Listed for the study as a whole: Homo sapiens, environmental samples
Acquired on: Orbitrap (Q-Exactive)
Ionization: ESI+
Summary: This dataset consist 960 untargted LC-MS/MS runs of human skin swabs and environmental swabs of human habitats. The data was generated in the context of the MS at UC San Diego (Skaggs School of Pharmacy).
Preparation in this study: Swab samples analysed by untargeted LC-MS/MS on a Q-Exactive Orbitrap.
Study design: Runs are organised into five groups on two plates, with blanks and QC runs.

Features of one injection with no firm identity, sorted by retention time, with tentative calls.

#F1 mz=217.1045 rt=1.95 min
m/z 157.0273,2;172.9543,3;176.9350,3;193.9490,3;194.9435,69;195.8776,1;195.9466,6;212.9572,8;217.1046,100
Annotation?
Likely inorganic or metal-containing ion.

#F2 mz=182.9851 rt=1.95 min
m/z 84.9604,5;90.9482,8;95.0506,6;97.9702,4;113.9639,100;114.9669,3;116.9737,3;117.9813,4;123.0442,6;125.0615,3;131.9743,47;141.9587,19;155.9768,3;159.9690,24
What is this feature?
Likely inorganic or metal-containing ion.

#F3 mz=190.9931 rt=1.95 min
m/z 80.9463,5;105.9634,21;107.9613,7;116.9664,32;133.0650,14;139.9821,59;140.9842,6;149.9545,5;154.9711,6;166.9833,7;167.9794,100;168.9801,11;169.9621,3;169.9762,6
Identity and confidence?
Likely inorganic or metal-containing ion.

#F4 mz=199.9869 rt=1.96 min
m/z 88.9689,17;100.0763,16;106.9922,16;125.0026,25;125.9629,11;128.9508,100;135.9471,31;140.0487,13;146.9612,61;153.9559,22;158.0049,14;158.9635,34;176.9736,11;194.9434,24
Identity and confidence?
Likely inorganic or metal-containing ion.

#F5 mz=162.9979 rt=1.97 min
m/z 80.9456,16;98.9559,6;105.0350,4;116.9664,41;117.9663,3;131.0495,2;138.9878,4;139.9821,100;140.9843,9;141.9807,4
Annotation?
Likely inorganic or metal-containing ion.

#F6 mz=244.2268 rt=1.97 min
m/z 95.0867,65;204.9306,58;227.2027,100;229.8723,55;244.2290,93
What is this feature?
Ion formula probably C14H30NO2+.

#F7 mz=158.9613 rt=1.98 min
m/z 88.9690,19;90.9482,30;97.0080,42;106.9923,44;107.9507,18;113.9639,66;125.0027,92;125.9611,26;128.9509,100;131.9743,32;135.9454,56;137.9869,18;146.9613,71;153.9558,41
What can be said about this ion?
Likely inorganic or metal-containing ion.

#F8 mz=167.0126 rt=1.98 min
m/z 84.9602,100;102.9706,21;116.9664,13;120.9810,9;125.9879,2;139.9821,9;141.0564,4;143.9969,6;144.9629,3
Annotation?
Likely inorganic or metal-containing ion.
